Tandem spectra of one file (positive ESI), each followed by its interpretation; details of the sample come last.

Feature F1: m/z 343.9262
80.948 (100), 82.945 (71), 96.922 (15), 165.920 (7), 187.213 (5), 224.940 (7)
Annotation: Reads as inorganic or metal-containing ion. (p = 0.65). It comes off at 0.6 min.

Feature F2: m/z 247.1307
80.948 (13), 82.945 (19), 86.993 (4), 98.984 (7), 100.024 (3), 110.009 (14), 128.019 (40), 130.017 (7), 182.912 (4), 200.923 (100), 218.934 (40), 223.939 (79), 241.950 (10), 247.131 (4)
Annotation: Ion formula C13H20NaO3+; adduct and structure open. This ion alone may not settle the call. Some main peaks are unassigned, so the spectrum may be mixed. It comes off at 0.6 min.

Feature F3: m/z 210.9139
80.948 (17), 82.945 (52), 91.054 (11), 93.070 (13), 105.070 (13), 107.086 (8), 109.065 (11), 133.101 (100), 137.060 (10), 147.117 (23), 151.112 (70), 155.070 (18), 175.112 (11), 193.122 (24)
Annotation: No formula scored well. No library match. It comes off at 0.8 min.

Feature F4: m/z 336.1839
81.070 (65, C6H9+), 92.071 (13), 95.086 (78, C7H11+), 109.101 (40, C8H13+), 123.117 (17, C9H15+), 154.017 (72, C6H5ClN3+), 155.107 (12), 172.028 (60, C6H7ClN3O+), 256.227 (100), 273.185 (12), 301.180 (23), 319.154 (18), 319.191 (34), 336.183 (12, C18H27ClN3O+ precursor)
Annotation: Tentative composition C18H27ClN3O+. The call may need more than this one scan. (p = 0.61). It comes off at 8.5 min.

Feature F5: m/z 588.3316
81.070 (3), 86.097 (26, C5H12N+), 104.107 (96, C5H14NO+), 125.000 (8, C2H6O4P+), 147.081 (3), 184.074 (100, C5H15NO4P+), 524.278 (15, C27H43NO7P+ loss of C2H8O2), 538.295 (6, C28H45NO7P+ loss of CH6O2), 556.304 (18, C28H47NO8P+ loss of CH4O)
Annotation: Tentative composition C29H51NO9P+. (p = 0.87). It comes off at 8.6 min.

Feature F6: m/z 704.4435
81.070 (15, C6H9+), 87.044 (13, C4H7O2+), 89.060 (33, C4H9O2+), 93.070 (9, C7H9+), 95.086 (8, C7H11+), 97.065 (9, C6H9O+), 103.039 (42, C4H7O3+), 111.117 (9, C8H15+), 121.101 (20, C9H13+), 131.071 (5, C6H11O3+), 133.086 (25), 139.112 (100, C9H15O+), 171.138 (94, C10H19O2+), 183.138 (32, C11H19O2+)
Annotation: Ion C32H66NO15+, likely [M+NH4]+ of C32H62O15; structure open. This scan alone may not settle the call. (p = 0.88). It comes off at 8.9 min.

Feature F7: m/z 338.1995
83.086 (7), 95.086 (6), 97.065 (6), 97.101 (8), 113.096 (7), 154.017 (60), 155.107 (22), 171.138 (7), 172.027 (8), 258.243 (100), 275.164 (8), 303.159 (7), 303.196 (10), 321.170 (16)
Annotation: Mass differences fit SO3 to 258.243. Ranked ion formulas (unconfirmed): C15H32NO5S+ (score 0.62, explains 68%). Assuming C15H32NO5S+: main product ions: 258.243 C15H32NO2+, 172.027 C3H10NO5S+, 171.138 C10H19O2+, 155.107 C9H15O2+, 154.017 C3H8NO4S+, 113.096 C7H13O+, 97.101 C7H13+, 97.065 C6H9O+, 95.086 C7H11+, 83.086 C6H11+. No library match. It comes off at 9.0 min.

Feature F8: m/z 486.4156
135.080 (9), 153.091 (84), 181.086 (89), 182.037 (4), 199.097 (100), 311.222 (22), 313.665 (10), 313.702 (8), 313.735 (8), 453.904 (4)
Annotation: Ranked ion formulas (unconfirmed): C28H56NO5+ (score 0.81, explains 68%). Assuming C28H56NO5+: assigned ions: 199.097 C10H15O4+, 181.086 C10H13O3+, 153.091 C9H13O2+, 135.080 C9H11O+. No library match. It comes off at 11.4 min.

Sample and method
Source given for the study: Ocean Environmental Samples
Mass spectrometer: Q Exactive
Method: Q Exactive
Dataset: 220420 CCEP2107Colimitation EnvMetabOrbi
